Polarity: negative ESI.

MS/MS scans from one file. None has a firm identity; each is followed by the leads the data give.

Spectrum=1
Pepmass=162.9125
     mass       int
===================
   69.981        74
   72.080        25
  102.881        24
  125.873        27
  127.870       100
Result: Best ion formula, uncertain: C2H2Cl3O2-.

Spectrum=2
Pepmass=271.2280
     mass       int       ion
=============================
   59.013       100 C2H3O2-
   85.122        12
   85.952        13
  144.904        13
Result: Tentatively 3-Hydroxyhexadecanoic acid, CCCCCCCCCCCCCC(O)CC(=O)O or a related isomer (C16H32O3, [M-H]-). Confidence 0.68.
Structure candidates for C16H32O3 [M-H]-, most likely first: 3-Hydroxyhexadecanoic acid, CCCCCCCCCCCCCC(O)CC(=O)O 0.68; other 0.32

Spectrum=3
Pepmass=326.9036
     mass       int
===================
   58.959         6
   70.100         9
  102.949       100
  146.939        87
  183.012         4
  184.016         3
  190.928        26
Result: Likely inorganic or metal-containing ion. Confidence 0.80.
